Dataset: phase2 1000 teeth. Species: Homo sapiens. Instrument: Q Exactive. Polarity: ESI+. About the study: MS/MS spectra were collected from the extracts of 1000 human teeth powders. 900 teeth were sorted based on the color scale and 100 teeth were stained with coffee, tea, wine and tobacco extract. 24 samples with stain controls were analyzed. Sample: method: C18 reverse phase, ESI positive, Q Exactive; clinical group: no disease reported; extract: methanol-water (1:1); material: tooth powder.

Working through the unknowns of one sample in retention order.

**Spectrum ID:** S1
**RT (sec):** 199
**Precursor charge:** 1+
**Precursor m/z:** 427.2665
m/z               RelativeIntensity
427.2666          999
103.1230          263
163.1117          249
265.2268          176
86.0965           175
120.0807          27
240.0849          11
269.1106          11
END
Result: By mass alone: 163.1117 C11H15O+, 120.0807 C8H10N+, 103.1230 C5H15N2+, 86.0965 C5H12N+.

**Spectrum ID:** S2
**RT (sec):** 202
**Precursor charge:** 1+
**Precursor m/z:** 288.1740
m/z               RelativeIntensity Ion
288.1736          999               C21H22N+ (precursor)
96.0807           117               C6H10N+
270.1850          103
191.0854          60                C15H11+ loss of C6H11N
196.1120          37                C14H14N+ loss of C7H8
110.0963          32                C7H12N+
197.1201          21                C14H15N+•
247.0473          19
97.0886           14
217.1017          14                C17H13+ loss of C4H9N
205.1009          13                C16H13+ loss of C5H9N
82.0654           12                C5H8N+
245.1316          11                C19H17+ loss of C2H5N
94.0649           11                C6H8N+
231.1165          10                C18H15+ loss of C3H7N
216.0930          9
117.0694          9                 C9H9+
129.0696          8                 C10H9+
202.0488          8
215.0851          7                 C17H11+ loss of C4H11N
247.1301          7
END
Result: [M+H]+ of C21H21N, probably Cyproheptadine, CN1CCC(=C2c3ccccc3C=Cc3ccccc32)CC1. Likely class: Dibenzocycloheptenes.
Chance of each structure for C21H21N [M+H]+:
Cyproheptadine, CN1CCC(=C2c3ccccc3C=Cc3ccccc32)CC1 (0.84)
CN1CCC(=C2C=c3ccccc3=Cc3ccccc32)CC1 (0.05)
none of these (0.11)

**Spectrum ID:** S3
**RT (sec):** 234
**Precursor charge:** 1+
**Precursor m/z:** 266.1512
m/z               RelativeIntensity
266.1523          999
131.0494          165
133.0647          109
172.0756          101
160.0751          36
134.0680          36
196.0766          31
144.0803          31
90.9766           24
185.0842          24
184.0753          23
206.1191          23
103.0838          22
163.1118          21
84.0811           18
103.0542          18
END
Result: By mass alone: 163.1118 C11H15O+, 144.0803 C10H10N+, 103.0542 C8H7+, 84.0811 C5H10N+.

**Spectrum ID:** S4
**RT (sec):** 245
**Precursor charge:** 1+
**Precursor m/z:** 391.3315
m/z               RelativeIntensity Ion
229.2275          999               C13H29N2O+
163.1117          292               C11H15O+
391.3316          232               C24H43N2O2+ (precursor)
149.0233          223
86.0965           189               C5H12N+
212.2009          130               C13H26NO+
END
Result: Best ion formula, uncertain: C24H43N2O2+.

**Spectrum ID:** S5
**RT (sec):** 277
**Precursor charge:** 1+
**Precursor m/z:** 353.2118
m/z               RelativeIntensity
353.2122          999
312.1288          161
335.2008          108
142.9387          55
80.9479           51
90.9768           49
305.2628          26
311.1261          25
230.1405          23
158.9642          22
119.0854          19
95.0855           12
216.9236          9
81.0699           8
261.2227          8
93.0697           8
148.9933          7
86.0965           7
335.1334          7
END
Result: Best ion formula, uncertain: C18H34NaO3S+. Another ion of the same compound would help confirm this.

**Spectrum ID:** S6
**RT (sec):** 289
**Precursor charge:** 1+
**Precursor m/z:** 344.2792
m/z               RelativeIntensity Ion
295.2262          999               C18H31O3+ loss of CH7NO
277.2158          265               C18H29O2+ loss of CH9NO2
215.1068          212
257.1530          127
END
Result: Tentatively methyl 7,12-dioxooctadecanoate, CCCCCCC(=O)CCCCC(=O)CCCCCC(=O)OC or a related isomer (C19H34O4, [M+NH4]+). Likely class: Fatty Acyls.
Chance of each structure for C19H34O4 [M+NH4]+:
methyl 10,12-dioxooctadecanoate, CCCCCCC(=O)CC(=O)CCCCCCCCC(=O)OC (0.07)
methyl 8,10-dioxooctadecanoate, CCCCCCCCC(=O)CC(=O)CCCCCCC(=O)OC (0.06)
methyl 9,12-dioxooctadecanoate, CCCCCCC(=O)CCC(=O)CCCCCCCC(=O)OC (0.05)
methyl 7,12-dioxooctadecanoate, CCCCCCC(=O)CCCCC(=O)CCCCCC(=O)OC (0.03)
methyl 10,13-dioxooctadecanoate, CCCCCC(=O)CCC(=O)CCCCCCCCC(=O)OC (0.03)
none of these (0.76)

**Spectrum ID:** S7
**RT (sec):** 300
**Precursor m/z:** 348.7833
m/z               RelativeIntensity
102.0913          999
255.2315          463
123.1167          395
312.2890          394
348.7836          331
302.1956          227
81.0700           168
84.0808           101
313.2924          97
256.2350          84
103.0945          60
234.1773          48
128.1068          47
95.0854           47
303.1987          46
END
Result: By mass alone: 123.1167 C9H15+, 102.0913 C5H12NO+, 84.0808 C5H10N+, 81.0700 C6H9+.

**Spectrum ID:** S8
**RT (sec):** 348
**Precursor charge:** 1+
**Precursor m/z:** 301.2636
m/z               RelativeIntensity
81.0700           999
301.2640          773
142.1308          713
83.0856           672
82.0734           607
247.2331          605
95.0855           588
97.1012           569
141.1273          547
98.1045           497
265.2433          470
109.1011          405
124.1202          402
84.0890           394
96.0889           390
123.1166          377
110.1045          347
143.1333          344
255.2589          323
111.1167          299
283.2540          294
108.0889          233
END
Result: Best ion formula, uncertain: C20H33N2+.

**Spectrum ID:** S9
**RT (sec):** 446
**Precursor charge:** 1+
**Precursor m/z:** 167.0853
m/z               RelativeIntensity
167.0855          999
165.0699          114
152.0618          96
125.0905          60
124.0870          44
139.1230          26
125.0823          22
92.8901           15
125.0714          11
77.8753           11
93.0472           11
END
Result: The ion is C13H11+.

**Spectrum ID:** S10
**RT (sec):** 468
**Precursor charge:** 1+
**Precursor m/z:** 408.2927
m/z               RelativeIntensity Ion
376.2668          999               C23H38NOS+ loss of CH4O
358.2563          259               C23H36NS+ loss of CH6O2
408.2925          239               C24H42NO2S+ (precursor)
166.0685          71                C9H12NS+
348.2712          61                C22H38NS+ loss of C2H4O2
END
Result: Best ion formula, uncertain: C24H42NO2S+. This scan alone may not settle the call.

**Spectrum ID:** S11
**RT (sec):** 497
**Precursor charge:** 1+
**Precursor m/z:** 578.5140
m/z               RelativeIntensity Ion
263.2367          999               C18H31O+
97.1012           950               C7H13+
245.2262          886               C18H29+
95.0855           811               C7H11+
81.0700           772               C6H9+
83.0856           771               C6H11+
109.1012          656               C8H13+
111.1168          539               C8H15+
133.1010          400               C10H13+
123.1167          397               C9H15+
161.1325          383               C12H17+
121.1012          355               C9H13+
147.1167          340               C11H15+
135.1167          311               C10H15+
175.1481          290               C13H19+
149.1326          288               C11H17+
107.0855          259               C8H11+
163.1482          256               C12H19+
179.1430          238               C12H19O+
165.1274          236               C11H17O+
119.0854          228               C9H11+
189.1636          218               C14H21+
END
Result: Best ion formula, uncertain: C36H68NO4+.
Chance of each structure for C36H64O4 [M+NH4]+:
12-[(9Z,12Z)-octadeca-9,12-dienoyl]oxyoctadec-9-enoic acid, CCCCCC=CCC=CCCCCCCCC(=O)OC(CC=CCCCCCCCC(=O)O)CCCCCC (0.11)
CCCCCC=CCC=CCCCCCCCC(=O)OC(=O)CCCCCCCC=CCC(O)CCCCCC (0.06)
FAHFA 36:3, CCCCCC=CCC=CCCCCCCCC(=O)OC(C=CCCCCCCCC)CCCCCCC(=O)O (0.03)
none of these (0.80)

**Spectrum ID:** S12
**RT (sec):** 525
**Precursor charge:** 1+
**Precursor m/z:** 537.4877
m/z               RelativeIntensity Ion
282.2789          999
97.1012           331               C7H13+
281.2947          325
263.2370          281               C18H31O+
245.2263          276               C18H29+
95.0856           259               C7H11+
83.0857           246               C6H11+
299.3055          241
81.0700           229               C6H9+
109.1011          162               C8H13+
111.1168          157               C8H15+
161.1325          138               C12H17+
133.1011          132               C10H13+
121.1014          126               C9H13+
147.1169          124               C11H15+
149.1326          122               C11H17+
135.1171          116               C10H15+
123.1170          110               C9H15+
175.1483          100               C13H19+
119.0854          87                C9H11+
179.1429          85                C12H19O+
163.1474          85                C12H19+
END
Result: Best ion formula, uncertain: C34H65O4+.
